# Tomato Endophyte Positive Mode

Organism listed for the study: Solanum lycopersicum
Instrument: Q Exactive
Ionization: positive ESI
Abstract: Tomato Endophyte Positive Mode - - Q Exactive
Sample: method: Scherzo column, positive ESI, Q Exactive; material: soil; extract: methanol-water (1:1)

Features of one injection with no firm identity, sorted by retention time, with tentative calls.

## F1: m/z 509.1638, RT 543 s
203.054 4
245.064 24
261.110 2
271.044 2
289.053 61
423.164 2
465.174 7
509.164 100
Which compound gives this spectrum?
Ion C22H30NaO12+, likely [M+Na]+ of C22H30O12; structure open. (p = 0.78).
Peak assignments: 509.164: precursor | 465.174: C21H30NaO10+ | 289.053: C9H14NaO9+ | 245.064: C8H14NaO7+ | 203.054: C6H12NaO6+

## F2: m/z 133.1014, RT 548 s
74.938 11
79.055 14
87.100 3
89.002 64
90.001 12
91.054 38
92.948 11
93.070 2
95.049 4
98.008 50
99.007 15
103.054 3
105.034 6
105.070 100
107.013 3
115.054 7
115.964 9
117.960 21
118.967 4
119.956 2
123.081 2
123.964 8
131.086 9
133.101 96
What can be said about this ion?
Composition C10H13+; not identified further. May be an in-source fragment.

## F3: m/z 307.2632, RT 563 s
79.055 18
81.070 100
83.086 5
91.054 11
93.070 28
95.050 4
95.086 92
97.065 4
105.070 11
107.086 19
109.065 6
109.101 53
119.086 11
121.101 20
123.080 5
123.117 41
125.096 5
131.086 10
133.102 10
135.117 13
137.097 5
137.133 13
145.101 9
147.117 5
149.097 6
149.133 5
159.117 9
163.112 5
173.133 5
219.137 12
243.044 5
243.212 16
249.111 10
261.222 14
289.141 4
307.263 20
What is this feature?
Ion C20H35O2+, likely [M+H]+ of C20H34O2; structure open. Likely class: Fatty Acyls. (p = 0.96).
Peak assignments: 307.263: precursor | 261.222: C18H29O+ | 243.212: C18H27+ | 163.112: C11H15O+ | 159.117: C12H15+ | 149.133: C11H17+ | 149.097: C10H13O+ | 147.117: C11H15+ | 145.101: C11H13+ | 137.133: C10H17+ | 137.097: C9H13O+ | 135.117: C10H15+ | 133.102: C10H13+ | 131.086: C10H11+ | 125.096: C8H13O+ | 123.117: C9H15+ | 123.080: C8H11O+ | 121.101: C9H13+ | 119.086: C9H11+ | 109.101: C8H13+ | 109.065: C7H9O+ | 107.086: C8H11+ | 105.070: C8H9+ | 97.065: C6H9O+ | 95.086: C7H11+ | 95.050: C6H7O+ | 93.070: C7H9+ | 91.054: C7H7+ | 83.086: C6H11+ | 81.070: C6H9+ | 79.055: C6H7+

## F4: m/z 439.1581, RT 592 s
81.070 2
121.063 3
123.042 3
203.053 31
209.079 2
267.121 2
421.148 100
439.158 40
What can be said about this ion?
Ion formula probably C19H28NaO10+. (p = 0.62).
Peak assignments: 439.158: precursor | 421.148: C19H26NaO9+ | 203.053: C6H12NaO6+

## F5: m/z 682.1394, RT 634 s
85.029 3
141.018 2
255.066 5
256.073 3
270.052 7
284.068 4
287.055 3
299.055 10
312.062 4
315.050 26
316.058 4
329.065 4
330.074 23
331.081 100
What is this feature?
Formula candidates: C32H28NO16+ 0.25; C25H33NO19P+ 0.09. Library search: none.

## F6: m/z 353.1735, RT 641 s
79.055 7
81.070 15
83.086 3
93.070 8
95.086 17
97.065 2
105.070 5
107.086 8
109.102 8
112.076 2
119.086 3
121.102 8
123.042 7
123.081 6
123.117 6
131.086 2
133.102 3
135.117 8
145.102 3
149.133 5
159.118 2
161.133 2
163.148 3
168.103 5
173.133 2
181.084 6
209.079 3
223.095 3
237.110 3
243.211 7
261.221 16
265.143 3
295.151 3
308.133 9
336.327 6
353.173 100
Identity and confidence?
Ion C20H26NaO4+, likely [M+Na]+ of C20H26O4; structure open. (p = 0.77).
Structure candidates for C20H26O4 [M+Na]+, most likely first: Carnosol, CC(C)c1cc2c(c(O)c1O)C13CCCC(C)(C)C1CC2OC3=O 20% | something else 80%
Peak assignments: 353.173: precursor | 237.110: C11H18NaO4+ | 223.095: C10H16NaO4+ | 209.079: C9H14NaO4+ | 181.084: C8H14NaO3+ | 173.133: C13H17+ | 163.148: C12H19+ | 161.133: C12H17+ | 149.133: C11H17+ | 145.102: C11H13+ | 135.117: C10H15+ | 133.102: C10H13+ | 131.086: C10H11+ | 123.117: C9H15+ | 123.081: C8H11O+ | 123.042: C5H8NaO2+ | 121.102: C9H13+ | 119.086: C9H11+ | 109.102: C8H13+ | 107.086: C8H11+ | 105.070: C8H9+ | 97.065: C6H9O+ | 95.086: C7H11+ | 93.070: C7H9+ | 83.086: C6H11+ | 81.070: C6H9+ | 79.055: C6H7+

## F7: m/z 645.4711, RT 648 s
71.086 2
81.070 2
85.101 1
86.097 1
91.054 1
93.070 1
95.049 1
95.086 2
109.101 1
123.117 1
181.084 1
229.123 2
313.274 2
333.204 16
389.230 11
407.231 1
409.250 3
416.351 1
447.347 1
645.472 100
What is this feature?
Ion formula probably C37H66NaO7+. (p = 0.56).
Peak assignments: 645.472: precursor | 389.230: C21H34NaO5+ | 333.204: C18H30NaO4+ | 313.274: C19H37O3+ | 229.123: C15H17O2+ | 95.086: C7H11+ | 81.070: C6H9+ | 71.086: C5H11+

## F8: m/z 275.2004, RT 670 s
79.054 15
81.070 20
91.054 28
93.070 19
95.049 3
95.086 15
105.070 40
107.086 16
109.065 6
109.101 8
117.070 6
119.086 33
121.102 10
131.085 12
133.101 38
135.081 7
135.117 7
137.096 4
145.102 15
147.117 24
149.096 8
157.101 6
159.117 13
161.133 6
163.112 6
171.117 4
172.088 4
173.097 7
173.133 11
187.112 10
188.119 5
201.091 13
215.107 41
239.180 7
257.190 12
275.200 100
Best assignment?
Composition C18H27O2+; not identified further. Likely class: Fatty Acyls. May be an in-source fragment. (p = 1.00).
Peak assignments: 275.200: precursor | 257.190: C18H25O+ | 239.180: C18H23+ | 188.119: C13H16O+• | 187.112: C13H15O+ | 173.133: C13H17+ | 173.097: C12H13O+ | 172.088: C12H12O+• | 171.117: C13H15+ | 163.112: C11H15O+ | 161.133: C12H17+ | 159.117: C12H15+ | 157.101: C12H13+ | 149.096: C10H13O+ | 147.117: C11H15+ | 145.102: C11H13+ | 137.096: C9H13O+ | 135.117: C10H15+ | 135.081: C9H11O+ | 133.101: C10H13+ | 131.085: C10H11+ | 121.102: C9H13+ | 119.086: C9H11+ | 117.070: C9H9+ | 109.101: C8H13+ | 109.065: C7H9O+ | 107.086: C8H11+ | 105.070: C8H9+ | 95.086: C7H11+ | 95.049: C6H7O+ | 93.070: C7H9+ | 91.054: C7H7+ | 81.070: C6H9+ | 79.054: C6H7+

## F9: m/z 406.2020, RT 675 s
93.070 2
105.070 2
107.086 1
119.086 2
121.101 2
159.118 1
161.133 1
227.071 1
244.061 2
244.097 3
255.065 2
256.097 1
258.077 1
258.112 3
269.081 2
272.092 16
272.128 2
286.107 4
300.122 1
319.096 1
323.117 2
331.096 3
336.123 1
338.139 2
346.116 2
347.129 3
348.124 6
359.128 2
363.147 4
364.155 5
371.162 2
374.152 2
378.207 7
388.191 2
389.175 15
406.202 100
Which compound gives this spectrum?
Mass differences fit NH3 to 389.175, CO to 378.207, C3H6 to 364.155, C3H9N to 347.129. Formula candidates: C25H28NO4+ 0.82; C17H32N3O6S+ 0.17. Under C25H28NO4+: assigned ions: 389.175 C25H25O4+, 388.191 C25H26NO3+, 378.207 C24H28NO3+, 364.155 C22H22NO4+, 348.124 C21H18NO4+, 347.129 C22H19O4+, 338.139 C20H20NO4+, 336.123 C20H18NO4+, 319.096 C20H15O4+, 300.122 C17H18NO4+, 286.107 C16H16NO4+, 272.128 C16H18NO3+, 272.092 C15H14NO4+, 269.081 C16H13O4+, 258.112 C15H16NO3+, 258.077 C14H12NO4+, 256.097 C15H14NO3+, 255.065 C15H11O4+, 244.097 C14H14NO3+, 244.061 C13H10NO4+, 227.071 C14H11O3+, 161.133 C12H17+, 159.118 C12H15+, 121.101 C9H13+, 119.086 C9H11+, 107.086 C8H11+, 105.070 C8H9+, 93.070 C7H9+. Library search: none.

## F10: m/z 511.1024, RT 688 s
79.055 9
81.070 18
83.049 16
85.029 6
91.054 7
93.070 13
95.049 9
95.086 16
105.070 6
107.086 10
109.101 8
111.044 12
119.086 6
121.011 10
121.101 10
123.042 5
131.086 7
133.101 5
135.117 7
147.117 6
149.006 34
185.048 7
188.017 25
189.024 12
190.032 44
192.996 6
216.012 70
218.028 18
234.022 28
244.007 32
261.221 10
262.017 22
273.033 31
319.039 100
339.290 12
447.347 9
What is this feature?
By mass alone: 147.117 C11H15+, 135.117 C10H15+, 131.086 C10H11+, 121.101 C9H13+, 119.086 C9H11+, 109.101 C8H13+, 107.086 C8H11+, 105.070 C8H9+, 95.086 C7H11+, 93.070 C7H9+, 91.054 C7H7+, 85.029 C4H5O2+, 81.070 C6H9+, 79.055 C6H7+. Formula: undetermined. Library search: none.

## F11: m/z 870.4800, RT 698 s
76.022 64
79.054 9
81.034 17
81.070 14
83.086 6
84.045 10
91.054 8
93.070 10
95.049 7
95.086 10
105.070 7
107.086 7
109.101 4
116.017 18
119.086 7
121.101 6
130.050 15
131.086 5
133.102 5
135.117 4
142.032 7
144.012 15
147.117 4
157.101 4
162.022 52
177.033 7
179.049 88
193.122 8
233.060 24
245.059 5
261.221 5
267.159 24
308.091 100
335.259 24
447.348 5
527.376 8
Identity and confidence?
By mass alone: 130.050 C5H8NO3+, 121.101 C9H13+, 119.086 C9H11+, 107.086 C8H11+, 105.070 C8H9+, 95.086 C7H11+, 93.070 C7H9+, 91.054 C7H7+, 84.045 C4H6NO+, 83.086 C6H11+, 81.070 C6H9+, 81.034 C5H5O+, 79.054 C6H7+. Formula: undetermined. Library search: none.

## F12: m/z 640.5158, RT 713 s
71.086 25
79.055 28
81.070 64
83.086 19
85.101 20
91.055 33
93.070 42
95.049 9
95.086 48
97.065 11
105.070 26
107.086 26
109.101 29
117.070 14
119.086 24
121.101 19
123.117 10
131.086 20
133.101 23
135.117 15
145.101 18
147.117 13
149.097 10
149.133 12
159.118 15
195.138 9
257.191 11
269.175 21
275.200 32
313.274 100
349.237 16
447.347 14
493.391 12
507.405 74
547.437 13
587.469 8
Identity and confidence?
Ion C37H70NO7+, likely [M+NH4]+ of C37H66O7; structure open. (p = 0.76).
Peak assignments: 587.469: C37H63O5+ | 547.437: C34H59O5+ | 507.405: C31H55O5+ | 493.391: C30H53O5+ | 349.237: C21H33O4+ | 313.274: C19H37O3+ | 275.200: C18H27O2+ | 269.175: C15H25O4+ | 257.191: C18H25O+ | 195.138: C12H19O2+ | 159.118: C12H15+ | 149.133: C11H17+ | 149.097: C10H13O+ | 147.117: C11H15+ | 145.101: C11H13+ | 135.117: C10H15+ | 133.101: C10H13+ | 131.086: C10H11+ | 123.117: C9H15+ | 121.101: C9H13+ | 119.086: C9H11+ | 117.070: C9H9+ | 109.101: C8H13+ | 107.086: C8H11+ | 105.070: C8H9+ | 97.065: C6H9O+ | 95.086: C7H11+ | 95.049: C6H7O+ | 93.070: C7H9+ | 91.055: C7H7+ | 85.101: C6H13+ | 83.086: C6H11+ | 81.070: C6H9+ | 79.055: C6H7+ | 71.086: C5H11+

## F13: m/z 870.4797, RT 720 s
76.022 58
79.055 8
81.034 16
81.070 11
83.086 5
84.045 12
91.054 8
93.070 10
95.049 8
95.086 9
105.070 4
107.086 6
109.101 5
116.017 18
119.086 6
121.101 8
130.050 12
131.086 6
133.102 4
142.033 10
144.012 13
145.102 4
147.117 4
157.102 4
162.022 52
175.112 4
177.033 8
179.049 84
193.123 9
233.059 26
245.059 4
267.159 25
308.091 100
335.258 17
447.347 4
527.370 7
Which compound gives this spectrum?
By mass alone: 131.086 C10H11+, 130.050 C5H8NO3+, 121.101 C9H13+, 119.086 C9H11+, 109.101 C8H13+, 107.086 C8H11+, 95.086 C7H11+, 93.070 C7H9+, 91.054 C7H7+, 84.045 C4H6NO+, 83.086 C6H11+, 81.070 C6H9+, 81.034 C5H5O+, 79.055 C6H7+. Formula: undetermined. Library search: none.

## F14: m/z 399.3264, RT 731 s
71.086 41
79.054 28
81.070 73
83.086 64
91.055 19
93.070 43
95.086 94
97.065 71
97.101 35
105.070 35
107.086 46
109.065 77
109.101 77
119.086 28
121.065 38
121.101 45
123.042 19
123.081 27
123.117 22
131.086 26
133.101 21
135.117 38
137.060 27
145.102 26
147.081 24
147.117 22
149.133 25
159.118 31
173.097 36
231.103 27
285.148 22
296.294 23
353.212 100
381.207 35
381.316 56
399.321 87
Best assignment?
Mass differences fit H2O to 381.316. By mass alone: 159.118 C12H15+, 149.133 C11H17+, 147.117 C11H15+, 145.102 C11H13+, 135.117 C10H15+, 133.101 C10H13+, 131.086 C10H11+, 123.117 C9H15+, 121.101 C9H13+, 119.086 C9H11+, 109.101 C8H13+, 109.065 C7H9O+, 107.086 C8H11+, 105.070 C8H9+, 97.101 C7H13+, 95.086 C7H11+, 93.070 C7H9+, 91.055 C7H7+, 83.086 C6H11+, 81.070 C6H9+, 79.054 C6H7+, 71.086 C5H11+. Possible markers: 91.055 (benzyl or tropylium). Formula: undetermined. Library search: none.

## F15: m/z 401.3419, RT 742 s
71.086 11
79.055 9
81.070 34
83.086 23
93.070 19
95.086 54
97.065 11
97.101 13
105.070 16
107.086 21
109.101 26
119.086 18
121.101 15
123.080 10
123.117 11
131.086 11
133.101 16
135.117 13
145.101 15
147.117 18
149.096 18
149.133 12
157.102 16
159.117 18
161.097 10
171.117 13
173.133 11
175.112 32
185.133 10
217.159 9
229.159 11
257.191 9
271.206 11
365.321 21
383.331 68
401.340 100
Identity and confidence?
[M+H]+ of C27H44O2; probably 7-Oxocholesterol, CC(C)CCCC(C)C1CCC2C3C(=O)C=C4CC(O)CCC4(C)C3CCC12C or a near isomer. (p = 0.74).
Structure candidates for C27H44O2 [M+H]+, most likely first: 7-Oxocholesterol, CC(C)CCCC(C)C1CCC2C3C(=O)C=C4CC(O)CCC4(C)C3CCC12C 22% | CC(C)CCCC(C)C1CCC2C3C(=O)C4OC45CCCCC5(C)C3CCC12C 6% | 7-Dehydrocholesterol 5,6-oxide, CC(C)CCCC(C)C1CCC2C3=CC4OC45CC(O)CCC5(C)C3CCC21C 4% | something else 68%
Peak assignments: 401.340: precursor | 383.331: C27H43O+ | 365.321: C27H41+ | 271.206: C19H27O+ | 257.191: C18H25O+ | 229.159: C16H21O+ | 217.159: C15H21O+ | 185.133: C14H17+ | 175.112: C12H15O+ | 173.133: C13H17+ | 171.117: C13H15+ | 161.097: C11H13O+ | 159.117: C12H15+ | 157.102: C12H13+ | 149.133: C11H17+ | 149.096: C10H13O+ | 147.117: C11H15+ | 145.101: C11H13+ | 135.117: C10H15+ | 133.101: C10H13+ | 131.086: C10H11+ | 123.117: C9H15+ | 123.080: C8H11O+ | 121.101: C9H13+ | 119.086: C9H11+ | 109.101: C8H13+ | 107.086: C8H11+ | 105.070: C8H9+ | 97.101: C7H13+ | 97.065: C6H9O+ | 95.086: C7H11+ | 93.070: C7H9+ | 83.086: C6H11+ | 81.070: C6H9+ | 79.055: C6H7+ | 71.086: C5H11+
